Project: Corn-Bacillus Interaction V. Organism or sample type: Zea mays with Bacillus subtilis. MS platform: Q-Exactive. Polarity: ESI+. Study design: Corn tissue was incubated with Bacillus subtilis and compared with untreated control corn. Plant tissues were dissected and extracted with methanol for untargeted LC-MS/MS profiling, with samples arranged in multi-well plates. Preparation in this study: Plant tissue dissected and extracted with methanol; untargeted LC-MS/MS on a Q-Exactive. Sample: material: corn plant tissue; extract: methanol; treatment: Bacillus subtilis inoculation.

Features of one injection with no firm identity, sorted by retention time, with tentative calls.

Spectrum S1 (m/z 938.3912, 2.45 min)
    91.0553=3
    119.0492=9 (C8H7O+)
    145.0284=6 (C9H5O2+)
    147.0441=100 (C9H7O2+)
    148.0473=9
    177.0547=35 (C10H9O3+)
    178.0606=3
    203.1178=5 (C12H15N2O+)
    204.1020=34 (C12H14NO2+)
    205.1051=5
    218.1210=3
    274.1913=5 (C16H24N3O+)
    366.1546=4 (C18H24NO7+)
    454.2537=4
    460.2208=12
    502.2149=4
    600.2888=4
    938.3925=13 (C47H60N3O17+ (precursor))
Result: Ion formula probably C47H60N3O17+. (p = 0.50)

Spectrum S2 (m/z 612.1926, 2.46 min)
    81.0336=4
    109.0285=4
    121.0284=49 (C7H5O2+)
    122.0317=4
    139.0387=3
    151.0390=100 (C8H7O3+)
    152.0424=10
    169.0495=11 (C8H9O4+)
    265.0703=8 (C13H13O6+)
    283.0805=4
    295.0804=7 (C14H15O7+)
    303.0495=5 (C15H11O7+)
    313.0911=6 (C14H17O8+)
Result: Likely COc1cc2ccc1OC1OC(COC(=O)c3ccc(cc3)OC3OC(COC2=O)C(O)C(O)C3O)C(O)C(O)C1O or a close isomer (C27H30O15, [M+NH4]+). Likely class: Tannins. (p = 0.72).
Possible structures for C27H30O15 [M+NH4]+ (probability): COc1cc2ccc1OC1OC(COC(=O)c3ccc(cc3)OC3OC(COC2=O)C(O)C(O)C3O)C(O)C(O)C1O 72%; other 28%

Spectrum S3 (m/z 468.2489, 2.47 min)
    145.0284=27 (C9H5O2+)
    147.0440=53 (C9H7O2+)
    177.0546=100 (C10H9O3+)
    178.0580=12
    204.1020=56 (C12H14NO2+)
    205.1054=9
    221.1285=7 (C12H17N2O2+)
    233.1284=7 (C13H17N2O2+)
    234.1123=63 (C13H16NO3+)
    235.1158=10
    251.1388=8 (C13H19N2O3+)
    275.1747=18 (C16H23N2O2+ loss of C10H11NO3)
    292.2013=53 (C16H26N3O2+ loss of C10H8O3)
    293.2047=12
    305.1839=17 (C17H25N2O3+ loss of C9H9NO2)
    322.2122=48 (C17H28N3O3+ loss of C9H6O2)
    323.2151=12
    468.2491=61 (C26H34N3O5+ (precursor))
Result: [M+H]+ of C26H33N3O5; a weak lead is COc1cc(C=CC(=O)NCCCCN(CCCN)C(=O)C=Cc2ccc(O)cc2)ccc1O or something close to it. Likely class: Cinnamic acids and derivatives. (p = 0.53).
Possible structures for C26H33N3O5 [M+H]+ (probability): COc1cc(C=CC(=O)NCCCCN(CCCN)C(=O)C=Cc2ccc(O)cc2)ccc1O 12%; COc1cc(C=CC(=O)NCCCCNCCCNC(=O)C=Cc2ccc(O)cc2)ccc1O 11%; COc1cc(C=CC(=O)N(CCCCN)CCCNC(=O)C=Cc2ccc(O)cc2)ccc1O 10%; COc1cc(C=CC(=O)NCCCNCCCCNC(=O)C=Cc2ccc(O)cc2)ccc1O 5%; other 62%

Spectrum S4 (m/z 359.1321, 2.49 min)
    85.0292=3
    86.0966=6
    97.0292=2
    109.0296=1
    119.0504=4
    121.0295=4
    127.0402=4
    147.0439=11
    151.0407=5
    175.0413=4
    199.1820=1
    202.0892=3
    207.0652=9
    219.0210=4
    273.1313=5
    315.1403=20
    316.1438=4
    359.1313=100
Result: Neutral losses: C3H2O3 to 273.1313. Low-mass fragments fit 97.0292 C5H5O2+, 86.0966 C5H12N+, 85.0292 C4H5O2+. Commonly read as 86.0966 (leucine or isoleucine immonium), though other structures fit.

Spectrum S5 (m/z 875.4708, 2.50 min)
    147.0440=45 (C9H7O2+)
    148.0473=4
    203.1178=7 (C12H15N2O+)
    204.1019=71 (C12H14NO2+)
    205.1053=9
    218.1176=5 (C13H16NO2+)
    221.1285=10 (C12H17N2O2+)
    274.1909=9 (C16H24N3O+)
    275.1741=17
    276.1783=4
    292.2013=61 (C16H26N3O2+)
    293.2045=12
    421.2116=5
    438.2386=100 (C25H32N3O4+)
    439.2418=31
Result: Ion formula probably C50H63N6O8+. (p = 0.67)

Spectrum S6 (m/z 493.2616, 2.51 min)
    112.1120=1
    129.1386=1
    147.0440=2 (C9H7O2+)
    155.1181=1
    204.1019=1
    265.0855=1
    275.1748=1
    331.2087=10 (C15H32NaO6+ loss of C6H10O5)
    332.2118=2
    493.2617=100 (C21H42NaO11+ (precursor))
Result: Ion C21H42NaO11+, likely [M+Na]+ of C21H42O11; structure open. (p = 0.73)

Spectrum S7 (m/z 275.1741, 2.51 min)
    81.0706=4 (C6H9+ loss of C10H14N2O2)
    86.0973=5 (C5H12N+ loss of C11H11NO2)
    104.0528=7
    123.1181=4
    146.1191=4
    147.0442=37 (C9H7O2+ loss of C7H16N2)
    148.0494=4
    203.1182=19 (C12H15N2O+ loss of C4H8O)
    204.1020=100 (C12H14NO2+ loss of C4H9N)
    205.1053=17
    275.1745=73 (C16H23N2O2+ (precursor))
Result: Tentatively O=C(C=Cc1ccc(O)cc1)NCCCN1CCCC1 (C16H22N2O2, [M+H]+). (p = 0.67).
Possible structures for C16H22N2O2 [M+H]+ (probability): O=C(C=Cc1ccc(O)cc1)NCCCN1CCCC1 67%; other 33%

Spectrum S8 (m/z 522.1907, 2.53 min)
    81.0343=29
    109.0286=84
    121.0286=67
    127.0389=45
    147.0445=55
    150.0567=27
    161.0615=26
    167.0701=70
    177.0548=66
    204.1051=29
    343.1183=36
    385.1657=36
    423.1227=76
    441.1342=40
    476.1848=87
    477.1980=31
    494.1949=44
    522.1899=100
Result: Neutral losses: CO to 494.1949, CH2O2 to 476.1848. Low-mass fragments fit 81.0343 C5H5O+.

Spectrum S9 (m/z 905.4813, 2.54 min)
    145.0284=9 (C9H5O2+)
    147.0440=64 (C9H7O2+)
    177.0545=42 (C10H9O3+)
    203.1180=8 (C12H15N2O+)
    204.1019=98 (C12H14NO2+)
    205.1052=12
    221.1283=14 (C12H17N2O2+)
    234.1124=35 (C13H16NO3+)
    274.1909=15 (C16H24N3O+)
    275.1740=22
    292.2013=91 (C16H26N3O2+)
    293.2045=15
    305.1837=8
    322.2121=31 (C17H28N3O3+)
    438.2384=100
    439.2418=31
    468.2490=98
    469.2523=30
Result: Ion formula probably C46H65N8O11+. The call may need more than this one scan. (p = 0.56)

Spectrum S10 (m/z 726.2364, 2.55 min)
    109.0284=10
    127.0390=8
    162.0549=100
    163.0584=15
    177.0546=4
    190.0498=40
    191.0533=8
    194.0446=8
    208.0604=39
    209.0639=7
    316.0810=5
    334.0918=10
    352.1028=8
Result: Formula candidates: C40H40NO10S+ 0.12.

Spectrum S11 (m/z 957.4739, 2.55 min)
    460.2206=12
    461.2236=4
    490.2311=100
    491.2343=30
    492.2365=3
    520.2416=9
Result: [2M+Na]+ of C26H33N3O5; a weak lead is COc1cc(C=CC(=O)NCCCCNCCCNC(=O)C=Cc2ccc(O)cc2)ccc1O or something close to it. Another ion of the same compound would help confirm this. (p = 0.52)

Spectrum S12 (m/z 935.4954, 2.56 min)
    145.0284=11 (C9H5O2+)
    147.0440=39 (C9H7O2+)
    177.0546=53 (C10H9O3+)
    204.1019=51 (C12H14NO2+)
    234.1123=47 (C13H16NO3+)
    274.1914=7 (C16H24N3O+)
    275.1794=12 (C21H23+)
    292.2014=43 (C16H26N3O2+)
    304.2013=8 (C17H26N3O2+)
    305.1905=10 (C22H25O+)
    322.2123=39 (C17H28N3O3+)
    323.2160=8
    438.2386=40 (C25H32N3O4+)
    439.2427=13
    468.2492=100 (C26H34N3O5+)
    469.2520=30
    498.2589=20
    499.2605=8
Result: Ion formula probably C52H67N6O10+. Another ion of the same compound would help confirm this. (p = 0.56)

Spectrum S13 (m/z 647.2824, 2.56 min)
    86.0973=4
    109.0284=4 (C6H5O2+)
    127.0389=5 (C6H7O3+)
    145.0283=18 (C9H5O2+)
    147.0441=9 (C9H7O2+)
    162.0570=5
    163.0393=4 (C9H7O3+)
    166.0498=6 (C8H8NO3+)
    175.0390=24 (C10H7O3+)
    177.0546=100 (C10H9O3+)
    178.0580=12
    207.0652=80 (C11H11O4+)
    208.0691=10
    221.0809=8 (C12H13O4+)
    279.1696=34 (C15H23N2O3+)
    280.1733=6
    351.1077=6 (C17H19O8+)
    647.2817=11 (C32H43N2O12+ (precursor))
Result: Ion C32H43N2O12+, likely [M+H]+ of C32H42N2O12; structure open. (p = 0.78)

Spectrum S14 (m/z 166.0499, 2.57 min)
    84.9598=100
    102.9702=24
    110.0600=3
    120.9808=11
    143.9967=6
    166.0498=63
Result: Reads as calcium adduct ion (CaC2H12N3O3+). (p = 0.59)

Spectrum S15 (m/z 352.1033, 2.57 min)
    85.0285=4
    97.0286=3
    109.0285=3
    120.0807=6 (C8H10N+)
    147.0441=11 (C9H7O2+)
    162.0550=100 (C9H8NO2+ loss of C7H10O6)
    163.0584=12
    190.0498=17 (C10H8NO3+ loss of C6H10O5)
    208.0605=12 (C10H10NO4+ loss of C6H8O4)
Result: Composition C16H18NO8+; not identified further. A better scan would help confirm this. (p = 0.93)
